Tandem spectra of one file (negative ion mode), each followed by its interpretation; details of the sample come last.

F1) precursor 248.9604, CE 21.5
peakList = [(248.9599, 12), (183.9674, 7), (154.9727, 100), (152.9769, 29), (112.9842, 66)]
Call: Likely inorganic or metal-containing ion. Estimated probability 0.80. Retention 7.5 min.

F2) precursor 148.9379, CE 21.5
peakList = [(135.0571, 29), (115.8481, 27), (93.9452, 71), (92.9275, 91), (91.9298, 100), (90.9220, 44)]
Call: Likely inorganic or metal-containing ion. Estimated probability 0.80. The spectrum may be mixed. Retention 7.5 min.

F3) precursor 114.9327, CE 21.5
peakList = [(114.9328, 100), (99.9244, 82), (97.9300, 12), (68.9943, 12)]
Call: Likely inorganic or metal-containing ion. A better scan would help confirm this. Estimated probability 0.78. Retention 7.5 min.

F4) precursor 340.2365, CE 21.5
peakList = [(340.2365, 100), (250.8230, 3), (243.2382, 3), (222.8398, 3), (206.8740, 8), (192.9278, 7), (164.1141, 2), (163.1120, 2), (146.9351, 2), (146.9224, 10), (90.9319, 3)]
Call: Composition C23H31O2-; not identified further. The selected precursor is its M+1 isotope peak. Retention 7.5 min.

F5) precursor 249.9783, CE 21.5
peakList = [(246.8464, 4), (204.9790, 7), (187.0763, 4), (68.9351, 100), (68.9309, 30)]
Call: Likely inorganic or metal-containing ion. Estimated probability 0.80. Retention 7.5 min.

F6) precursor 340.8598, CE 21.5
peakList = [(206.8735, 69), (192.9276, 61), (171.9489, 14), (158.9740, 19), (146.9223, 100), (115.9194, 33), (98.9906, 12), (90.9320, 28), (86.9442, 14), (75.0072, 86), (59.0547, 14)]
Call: Likely inorganic or metal-containing ion. Estimated probability 0.80. The spectrum may be mixed. Retention 7.5 min.

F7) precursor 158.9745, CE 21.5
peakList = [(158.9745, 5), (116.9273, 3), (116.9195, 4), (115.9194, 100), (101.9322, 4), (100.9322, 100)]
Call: Likely inorganic or metal-containing ion. Estimated probability 0.80. Retention 7.5 min.

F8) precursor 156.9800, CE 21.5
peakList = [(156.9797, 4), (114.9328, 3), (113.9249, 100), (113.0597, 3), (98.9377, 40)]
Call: Likely inorganic or metal-containing ion. Estimated probability 0.80. Retention 7.5 min.

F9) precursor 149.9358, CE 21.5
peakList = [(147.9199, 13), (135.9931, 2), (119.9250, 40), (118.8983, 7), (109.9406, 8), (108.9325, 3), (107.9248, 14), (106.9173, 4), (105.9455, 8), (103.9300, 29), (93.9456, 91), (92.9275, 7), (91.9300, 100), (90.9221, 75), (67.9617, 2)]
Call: Likely inorganic or metal-containing ion. Estimated probability 0.80. Retention 7.5 min.

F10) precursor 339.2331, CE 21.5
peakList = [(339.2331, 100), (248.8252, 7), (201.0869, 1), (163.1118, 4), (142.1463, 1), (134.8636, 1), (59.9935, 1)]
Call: Composition C23H31O2-; not identified further. A better scan would help confirm this. Retention 7.5 min.

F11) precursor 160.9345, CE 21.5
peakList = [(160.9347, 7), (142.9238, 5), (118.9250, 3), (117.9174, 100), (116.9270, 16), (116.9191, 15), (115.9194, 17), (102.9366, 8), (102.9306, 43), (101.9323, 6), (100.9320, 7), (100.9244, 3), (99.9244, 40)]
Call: Likely inorganic or metal-containing ion. Estimated probability 0.80. The spectrum may be mixed. Retention 7.5 min.

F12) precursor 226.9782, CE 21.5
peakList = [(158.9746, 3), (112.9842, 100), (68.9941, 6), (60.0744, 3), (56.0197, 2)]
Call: Likely inorganic or metal-containing ion. A better scan would help confirm this. Estimated probability 0.78. Retention 7.6 min.

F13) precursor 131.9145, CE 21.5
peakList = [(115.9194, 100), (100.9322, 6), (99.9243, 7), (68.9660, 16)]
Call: Likely inorganic or metal-containing ion. A better scan would help confirm this. Estimated probability 0.78. Retention 7.6 min.

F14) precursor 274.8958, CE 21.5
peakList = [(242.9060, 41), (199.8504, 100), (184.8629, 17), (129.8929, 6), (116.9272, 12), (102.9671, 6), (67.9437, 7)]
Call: Likely inorganic or metal-containing ion. Estimated probability 0.80. Retention 7.6 min.

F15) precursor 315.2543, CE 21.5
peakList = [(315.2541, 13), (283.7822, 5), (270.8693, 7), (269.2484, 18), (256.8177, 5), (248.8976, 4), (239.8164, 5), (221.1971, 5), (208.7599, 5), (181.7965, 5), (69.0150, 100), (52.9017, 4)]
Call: Tentative composition C18H35O4-. Some main peaks are unassigned, so the spectrum may be mixed. Retention 7.6 min.

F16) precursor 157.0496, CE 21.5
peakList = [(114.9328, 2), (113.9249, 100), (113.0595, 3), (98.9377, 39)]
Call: Likely inorganic or metal-containing ion. Estimated probability 0.80. The spectrum may be mixed. Retention 7.6 min.

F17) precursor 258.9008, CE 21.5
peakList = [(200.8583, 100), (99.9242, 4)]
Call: Likely inorganic or metal-containing ion. A better scan would help confirm this. Estimated probability 0.78. Retention 7.6 min.

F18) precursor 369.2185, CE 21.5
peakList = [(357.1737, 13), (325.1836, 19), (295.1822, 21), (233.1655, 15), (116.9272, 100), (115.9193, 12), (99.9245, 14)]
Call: Tentative composition C22H29N2O3-. A better scan would help confirm this. The spectrum may be mixed. Retention 7.6 min.

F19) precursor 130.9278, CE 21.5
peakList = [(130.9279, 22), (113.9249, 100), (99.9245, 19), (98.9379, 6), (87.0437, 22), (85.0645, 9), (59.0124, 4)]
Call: Likely inorganic or metal-containing ion. Estimated probability 0.80. Retention 7.6 min.

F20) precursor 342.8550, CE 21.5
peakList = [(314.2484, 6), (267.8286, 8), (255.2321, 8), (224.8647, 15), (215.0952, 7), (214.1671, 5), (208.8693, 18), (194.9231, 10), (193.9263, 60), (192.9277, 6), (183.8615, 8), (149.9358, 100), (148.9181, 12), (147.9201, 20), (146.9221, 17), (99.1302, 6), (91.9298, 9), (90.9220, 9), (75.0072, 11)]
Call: Likely inorganic or metal-containing ion. Estimated probability 0.80. Retention 7.6 min.

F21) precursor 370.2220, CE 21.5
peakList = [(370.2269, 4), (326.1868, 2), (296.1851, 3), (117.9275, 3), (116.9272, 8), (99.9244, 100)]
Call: Tentative composition C22H29N2O3-. The selected precursor is its M+1 isotope peak. Retention 7.6 min.

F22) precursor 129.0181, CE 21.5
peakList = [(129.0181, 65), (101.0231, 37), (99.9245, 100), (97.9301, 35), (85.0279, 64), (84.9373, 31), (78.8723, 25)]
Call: Likely inorganic or metal-containing ion. Estimated probability 0.80. The spectrum may be mixed. Retention 7.6 min.

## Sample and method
Organism or sample type: Solanum lycopersicum
MS platform: Thermo Q Exactive Plus Orbitrap
Preparation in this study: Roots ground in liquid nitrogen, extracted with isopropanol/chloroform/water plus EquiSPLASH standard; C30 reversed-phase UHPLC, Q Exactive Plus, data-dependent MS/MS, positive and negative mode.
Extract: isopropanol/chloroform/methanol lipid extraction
Treatment: hypoxia (48 h waterlogging)
Material: roots
Strain: Moneymaker
Method: C30 reversed phase, negative mode
Data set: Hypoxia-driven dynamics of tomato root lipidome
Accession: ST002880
